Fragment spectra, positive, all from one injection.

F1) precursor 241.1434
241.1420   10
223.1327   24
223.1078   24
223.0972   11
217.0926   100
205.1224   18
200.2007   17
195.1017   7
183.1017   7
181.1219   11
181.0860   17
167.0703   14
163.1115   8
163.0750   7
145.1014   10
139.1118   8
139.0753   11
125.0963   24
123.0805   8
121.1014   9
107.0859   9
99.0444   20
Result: Mass differences fit H2O to 223.1327, 2 H2O to 205.1224, C2H4O2 to 181.1219. Fragment formulas: 223.1327 C13H19O3+, 125.0963 C8H13O+, 99.0444 C5H7O2+. Best ion formula, uncertain: C13H21O4+. Retention 4.4 min.

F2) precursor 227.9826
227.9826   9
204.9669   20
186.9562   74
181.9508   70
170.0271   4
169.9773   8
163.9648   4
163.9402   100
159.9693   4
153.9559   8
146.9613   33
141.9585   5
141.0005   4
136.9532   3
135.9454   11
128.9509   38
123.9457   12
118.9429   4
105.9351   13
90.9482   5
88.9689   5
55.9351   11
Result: Likely inorganic or metal-containing ion. Retention 4.4 min.

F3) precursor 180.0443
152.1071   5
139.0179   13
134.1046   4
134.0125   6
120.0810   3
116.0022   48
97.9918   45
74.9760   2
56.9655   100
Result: Likely calcium adduct ion: CaC6H10N3O+. Retention 4.4 min.

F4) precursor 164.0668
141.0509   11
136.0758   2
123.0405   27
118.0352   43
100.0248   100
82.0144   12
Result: Likely magnesium adduct ion: MgC6H10N3O+. Retention 4.4 min.

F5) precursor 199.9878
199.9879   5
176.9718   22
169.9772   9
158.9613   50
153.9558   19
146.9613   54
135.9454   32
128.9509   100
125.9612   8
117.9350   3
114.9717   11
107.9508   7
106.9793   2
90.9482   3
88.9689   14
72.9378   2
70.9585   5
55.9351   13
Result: Likely inorganic or metal-containing ion. Retention 4.4 min.

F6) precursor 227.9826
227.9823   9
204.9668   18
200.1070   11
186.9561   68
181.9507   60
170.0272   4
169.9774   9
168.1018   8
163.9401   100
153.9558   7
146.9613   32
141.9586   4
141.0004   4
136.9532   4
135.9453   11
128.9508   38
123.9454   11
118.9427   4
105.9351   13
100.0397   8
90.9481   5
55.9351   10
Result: Likely inorganic or metal-containing ion. Retention 4.3 min.

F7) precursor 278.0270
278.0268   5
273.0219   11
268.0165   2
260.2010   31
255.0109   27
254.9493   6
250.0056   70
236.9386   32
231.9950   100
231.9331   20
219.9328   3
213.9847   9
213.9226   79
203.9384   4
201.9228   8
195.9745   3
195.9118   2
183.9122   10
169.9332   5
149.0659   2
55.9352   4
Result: Likely metal adduct ion. Retention 4.4 min.

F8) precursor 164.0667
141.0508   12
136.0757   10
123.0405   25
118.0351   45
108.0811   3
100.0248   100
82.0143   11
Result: Likely magnesium adduct ion: MgC6H10N3O+. Retention 4.3 min.

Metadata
Source given for the study: environmental samples
Extract: PPL solid-phase extraction
Material: algae extract
Method: laboratory 8
Title: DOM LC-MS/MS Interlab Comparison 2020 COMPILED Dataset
